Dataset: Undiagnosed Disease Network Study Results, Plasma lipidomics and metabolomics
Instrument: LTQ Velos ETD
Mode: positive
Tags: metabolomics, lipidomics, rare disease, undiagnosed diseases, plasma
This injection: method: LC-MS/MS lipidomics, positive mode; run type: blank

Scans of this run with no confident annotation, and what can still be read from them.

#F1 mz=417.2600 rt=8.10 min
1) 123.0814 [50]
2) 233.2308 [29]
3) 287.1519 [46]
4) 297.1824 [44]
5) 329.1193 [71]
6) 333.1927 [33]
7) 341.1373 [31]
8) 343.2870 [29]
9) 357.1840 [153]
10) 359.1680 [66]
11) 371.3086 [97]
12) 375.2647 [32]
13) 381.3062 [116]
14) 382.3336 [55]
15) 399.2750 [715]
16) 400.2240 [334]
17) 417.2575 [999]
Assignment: Best ion formula, uncertain: C18H42O8P+. This ion alone may not settle the call.

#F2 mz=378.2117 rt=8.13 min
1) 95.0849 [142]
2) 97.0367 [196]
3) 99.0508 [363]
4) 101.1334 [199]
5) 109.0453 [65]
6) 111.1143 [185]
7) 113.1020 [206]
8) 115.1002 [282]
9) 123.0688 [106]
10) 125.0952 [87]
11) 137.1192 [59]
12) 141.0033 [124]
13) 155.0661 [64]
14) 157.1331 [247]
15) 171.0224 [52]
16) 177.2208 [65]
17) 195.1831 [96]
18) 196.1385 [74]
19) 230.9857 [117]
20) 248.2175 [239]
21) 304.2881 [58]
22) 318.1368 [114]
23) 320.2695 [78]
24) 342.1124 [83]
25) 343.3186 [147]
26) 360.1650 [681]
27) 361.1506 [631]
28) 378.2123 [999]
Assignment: Best ion formula, uncertain: C17H32NO8+. This scan alone may not settle the call.

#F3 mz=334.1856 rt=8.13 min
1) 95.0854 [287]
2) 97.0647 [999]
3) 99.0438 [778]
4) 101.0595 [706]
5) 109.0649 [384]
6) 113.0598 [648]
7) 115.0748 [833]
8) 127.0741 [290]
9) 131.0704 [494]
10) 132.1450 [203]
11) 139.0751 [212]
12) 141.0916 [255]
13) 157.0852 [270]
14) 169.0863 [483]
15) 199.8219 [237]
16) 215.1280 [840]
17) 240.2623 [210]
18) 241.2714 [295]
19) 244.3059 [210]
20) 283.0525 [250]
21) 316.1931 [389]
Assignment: Best ion formula, uncertain: C15H28NO7+. This scan alone may not settle the call. Confidence 0.87.
Annotated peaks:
215.1280 C11H19O4+
169.0863 C9H13O3+
157.0852 C8H13O3+
141.0916 C8H13O2+
139.0751 C8H11O2+
131.0704 C6H11O3+
127.0741 C7H11O2+
115.0748 C6H11O2+
113.0598 C6H9O2+
109.0649 C7H9O+
101.0595 C5H9O2+
99.0438 C5H7O2+
97.0647 C6H9O+
95.0854 C7H11+

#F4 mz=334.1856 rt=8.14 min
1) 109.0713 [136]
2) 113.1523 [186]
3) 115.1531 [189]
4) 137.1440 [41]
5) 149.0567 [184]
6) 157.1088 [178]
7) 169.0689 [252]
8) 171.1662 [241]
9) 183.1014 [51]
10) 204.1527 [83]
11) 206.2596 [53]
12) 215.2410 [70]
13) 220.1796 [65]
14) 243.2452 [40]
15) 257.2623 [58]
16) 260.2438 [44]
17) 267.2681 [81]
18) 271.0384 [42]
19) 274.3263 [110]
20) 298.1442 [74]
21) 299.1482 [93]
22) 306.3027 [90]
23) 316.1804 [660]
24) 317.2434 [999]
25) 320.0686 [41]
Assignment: Best ion formula, uncertain: C15H28NO7+. This scan alone may not settle the call.

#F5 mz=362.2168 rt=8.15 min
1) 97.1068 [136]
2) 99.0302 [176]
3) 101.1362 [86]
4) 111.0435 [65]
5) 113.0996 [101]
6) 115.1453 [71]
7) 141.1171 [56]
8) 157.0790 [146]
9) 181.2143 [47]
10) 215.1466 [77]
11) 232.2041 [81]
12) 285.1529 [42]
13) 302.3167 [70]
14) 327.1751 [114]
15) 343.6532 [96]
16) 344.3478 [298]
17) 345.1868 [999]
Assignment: Composition C17H32NO7+; not identified further. This scan alone may not settle the call.

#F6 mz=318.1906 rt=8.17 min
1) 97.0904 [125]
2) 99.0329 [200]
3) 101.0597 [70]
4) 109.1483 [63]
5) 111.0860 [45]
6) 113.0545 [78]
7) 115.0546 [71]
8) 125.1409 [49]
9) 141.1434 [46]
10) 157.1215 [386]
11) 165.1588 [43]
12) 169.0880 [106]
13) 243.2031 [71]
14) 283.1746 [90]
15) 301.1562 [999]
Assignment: Composition C15H28NO6+; not identified further. This scan alone may not settle the call.

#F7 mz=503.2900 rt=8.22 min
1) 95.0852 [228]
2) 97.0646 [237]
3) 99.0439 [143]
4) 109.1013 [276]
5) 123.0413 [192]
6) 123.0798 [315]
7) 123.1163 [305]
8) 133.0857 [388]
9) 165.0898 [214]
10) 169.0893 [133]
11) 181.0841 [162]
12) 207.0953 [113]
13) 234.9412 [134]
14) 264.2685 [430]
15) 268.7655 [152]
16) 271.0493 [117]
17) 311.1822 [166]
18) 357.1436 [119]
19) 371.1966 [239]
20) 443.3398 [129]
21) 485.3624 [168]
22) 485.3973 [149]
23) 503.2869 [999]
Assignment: Composition C24H49KO6P+; not identified further. This ion alone may not settle the call. Confidence 0.91.
Annotated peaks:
503.2869 C24H49KO6P+ (precursor)
371.1966 C21H32KO3+
271.0493 C10H17KO4P+
165.0898 C10H13O2+
123.1163 C9H15+
123.0798 C8H11O+
109.1013 C8H13+
99.0439 C5H7O2+
97.0646 C6H9O+
95.0852 C7H11+

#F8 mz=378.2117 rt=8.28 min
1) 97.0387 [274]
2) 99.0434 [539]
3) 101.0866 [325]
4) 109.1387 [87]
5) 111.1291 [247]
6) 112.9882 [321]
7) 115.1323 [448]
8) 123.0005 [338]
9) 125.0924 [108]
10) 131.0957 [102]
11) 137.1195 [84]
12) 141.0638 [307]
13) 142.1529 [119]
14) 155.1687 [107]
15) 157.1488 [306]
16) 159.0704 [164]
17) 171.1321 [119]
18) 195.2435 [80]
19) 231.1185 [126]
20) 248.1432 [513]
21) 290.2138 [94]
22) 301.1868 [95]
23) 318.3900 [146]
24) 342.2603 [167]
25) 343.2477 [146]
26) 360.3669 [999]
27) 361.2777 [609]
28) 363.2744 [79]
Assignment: Best ion formula, uncertain: C17H32NO8+. This scan alone may not settle the call.

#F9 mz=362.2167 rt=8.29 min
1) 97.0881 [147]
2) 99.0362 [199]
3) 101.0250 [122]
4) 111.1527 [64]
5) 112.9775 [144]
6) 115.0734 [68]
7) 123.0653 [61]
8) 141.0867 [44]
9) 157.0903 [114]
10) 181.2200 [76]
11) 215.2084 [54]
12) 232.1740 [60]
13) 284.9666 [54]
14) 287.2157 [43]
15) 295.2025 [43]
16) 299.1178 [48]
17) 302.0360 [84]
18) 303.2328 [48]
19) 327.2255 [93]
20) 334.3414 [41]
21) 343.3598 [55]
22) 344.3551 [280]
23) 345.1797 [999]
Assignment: Composition C17H32NO7+; not identified further. This scan alone may not settle the call.

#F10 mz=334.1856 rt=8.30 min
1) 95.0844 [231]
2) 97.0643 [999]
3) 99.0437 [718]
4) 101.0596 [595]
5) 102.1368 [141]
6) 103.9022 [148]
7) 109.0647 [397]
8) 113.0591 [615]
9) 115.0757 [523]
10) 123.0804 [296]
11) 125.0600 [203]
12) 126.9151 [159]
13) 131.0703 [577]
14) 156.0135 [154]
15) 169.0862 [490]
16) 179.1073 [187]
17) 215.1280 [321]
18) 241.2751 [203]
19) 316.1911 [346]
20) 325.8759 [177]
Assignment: Best ion formula, uncertain: C15H28NO7+. The call may need more than this one scan. Confidence 0.78.
Annotated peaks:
215.1280 C11H19O4+
179.1073 C11H15O2+
169.0862 C9H13O3+
156.0135 C2H6NO7+
131.0703 C6H11O3+
125.0600 C7H9O2+
123.0804 C8H11O+
115.0757 C6H11O2+
113.0591 C6H9O2+
109.0647 C7H9O+
101.0596 C5H9O2+
99.0437 C5H7O2+
97.0643 C6H9O+
95.0844 C7H11+

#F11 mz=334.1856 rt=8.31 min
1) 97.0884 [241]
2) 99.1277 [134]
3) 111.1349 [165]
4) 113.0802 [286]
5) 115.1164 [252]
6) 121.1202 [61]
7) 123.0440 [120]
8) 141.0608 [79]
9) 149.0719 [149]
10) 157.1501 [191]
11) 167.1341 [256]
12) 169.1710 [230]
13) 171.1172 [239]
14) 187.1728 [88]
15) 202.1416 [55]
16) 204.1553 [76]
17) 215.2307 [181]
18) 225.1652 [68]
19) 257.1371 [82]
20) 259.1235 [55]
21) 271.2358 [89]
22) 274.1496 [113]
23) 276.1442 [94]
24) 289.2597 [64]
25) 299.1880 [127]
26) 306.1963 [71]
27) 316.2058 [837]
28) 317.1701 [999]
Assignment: By mass alone: 171.1172 C13H15+, 169.1710 C10H21N2+. No formula scored well. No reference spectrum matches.

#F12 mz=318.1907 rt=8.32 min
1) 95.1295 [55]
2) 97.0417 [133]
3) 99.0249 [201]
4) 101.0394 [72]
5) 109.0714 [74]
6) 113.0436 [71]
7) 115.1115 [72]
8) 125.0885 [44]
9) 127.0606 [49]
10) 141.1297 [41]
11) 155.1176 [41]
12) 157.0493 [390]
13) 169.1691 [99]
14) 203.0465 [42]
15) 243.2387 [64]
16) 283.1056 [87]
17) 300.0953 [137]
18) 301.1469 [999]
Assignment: Composition C15H28NO6+; not identified further. This scan alone may not settle the call. Some main peaks are unassigned, so the spectrum may be mixed.

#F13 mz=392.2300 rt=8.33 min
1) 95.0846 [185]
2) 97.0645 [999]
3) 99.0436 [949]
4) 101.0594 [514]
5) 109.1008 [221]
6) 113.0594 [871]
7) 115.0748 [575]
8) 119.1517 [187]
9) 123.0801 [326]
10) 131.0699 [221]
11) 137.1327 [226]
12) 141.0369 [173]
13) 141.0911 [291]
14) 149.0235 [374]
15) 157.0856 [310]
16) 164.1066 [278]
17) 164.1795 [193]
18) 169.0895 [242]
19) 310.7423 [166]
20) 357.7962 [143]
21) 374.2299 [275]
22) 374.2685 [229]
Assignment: Best ion formula, uncertain: C18H34NO8+. Confidence 0.64.
Annotated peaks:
169.0895 C12H11N+•
164.1066 C10H14NO+
157.0856 C8H13O3+
149.0235 C8H5O3+
141.0911 C8H13O2+
137.1327 C10H17+
131.0699 C6H11O3+
123.0801 C8H11O+
115.0748 C6H11O2+
113.0594 C6H9O2+
109.1008 C8H13+
101.0594 C5H9O2+
99.0436 C5H7O2+
97.0645 C6H9O+
95.0846 C7H11+

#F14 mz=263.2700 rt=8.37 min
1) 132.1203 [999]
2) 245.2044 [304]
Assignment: Best ion formula, uncertain: C14H35N2O2+. This scan alone may not settle the call. Some main peaks are unassigned, so the spectrum may be mixed.

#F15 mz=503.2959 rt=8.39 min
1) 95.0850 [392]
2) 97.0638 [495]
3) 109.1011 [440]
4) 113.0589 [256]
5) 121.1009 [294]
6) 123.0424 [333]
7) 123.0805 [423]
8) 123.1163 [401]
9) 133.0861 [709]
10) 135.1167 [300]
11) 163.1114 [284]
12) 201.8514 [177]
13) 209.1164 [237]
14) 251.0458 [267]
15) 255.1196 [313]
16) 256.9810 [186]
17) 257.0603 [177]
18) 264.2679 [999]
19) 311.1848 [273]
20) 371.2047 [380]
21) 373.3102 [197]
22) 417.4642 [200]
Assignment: By mass alone: 135.1167 C10H15+, 123.1163 C9H15+, 121.1009 C9H13+, 109.1011 C8H13+, 95.0850 C7H11+. Tentative formulas, best first: C24H43N2O9+ 0.26. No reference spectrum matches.

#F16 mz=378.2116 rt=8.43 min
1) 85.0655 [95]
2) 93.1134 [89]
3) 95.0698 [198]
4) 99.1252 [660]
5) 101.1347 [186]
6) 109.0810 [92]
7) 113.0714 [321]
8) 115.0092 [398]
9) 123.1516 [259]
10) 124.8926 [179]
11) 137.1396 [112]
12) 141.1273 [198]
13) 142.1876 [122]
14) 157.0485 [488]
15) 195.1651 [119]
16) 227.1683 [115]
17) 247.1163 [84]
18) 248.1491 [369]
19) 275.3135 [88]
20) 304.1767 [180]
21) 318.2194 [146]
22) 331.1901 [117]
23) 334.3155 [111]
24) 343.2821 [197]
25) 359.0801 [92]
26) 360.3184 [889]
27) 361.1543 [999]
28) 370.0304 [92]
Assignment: By mass alone: 113.0714 C5H9N2O+, 85.0655 C5H9O+. No formula scored well. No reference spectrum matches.

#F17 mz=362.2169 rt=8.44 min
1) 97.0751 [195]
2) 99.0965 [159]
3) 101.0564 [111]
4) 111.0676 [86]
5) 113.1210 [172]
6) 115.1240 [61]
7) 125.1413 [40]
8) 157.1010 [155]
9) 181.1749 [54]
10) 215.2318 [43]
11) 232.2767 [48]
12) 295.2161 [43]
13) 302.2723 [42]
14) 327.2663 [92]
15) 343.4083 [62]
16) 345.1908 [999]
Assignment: Likely formula C17H28O7 ([M+NH4]+, ion C17H32NO7+). This scan alone may not settle the call. Confidence 0.75.
Annotated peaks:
345.1908 C17H29O7+
157.1010 C12H13+

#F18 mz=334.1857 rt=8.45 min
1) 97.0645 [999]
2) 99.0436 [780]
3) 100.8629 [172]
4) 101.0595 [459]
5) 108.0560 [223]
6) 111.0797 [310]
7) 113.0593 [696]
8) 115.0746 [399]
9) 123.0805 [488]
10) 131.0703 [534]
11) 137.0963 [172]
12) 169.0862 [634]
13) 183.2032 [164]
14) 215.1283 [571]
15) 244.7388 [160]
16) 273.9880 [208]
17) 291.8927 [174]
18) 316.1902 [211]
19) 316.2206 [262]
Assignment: Best ion formula, uncertain: C15H28NO7+. The call may need more than this one scan. Confidence 0.79.
Annotated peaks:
215.1283 C11H19O4+
169.0862 C9H13O3+
137.0963 C9H13O+
131.0703 C6H11O3+
123.0805 C8H11O+
115.0746 C6H11O2+
113.0593 C6H9O2+
111.0797 C7H11O+
108.0560 C7H8O+•
101.0595 C5H9O2+
99.0436 C5H7O2+
97.0645 C6H9O+

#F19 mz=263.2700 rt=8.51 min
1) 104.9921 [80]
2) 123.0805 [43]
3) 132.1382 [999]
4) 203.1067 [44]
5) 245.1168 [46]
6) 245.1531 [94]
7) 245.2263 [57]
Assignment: Best ion formula, uncertain: C14H35N2O2+. Confidence 0.74.
Annotated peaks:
132.1382 C7H18NO+
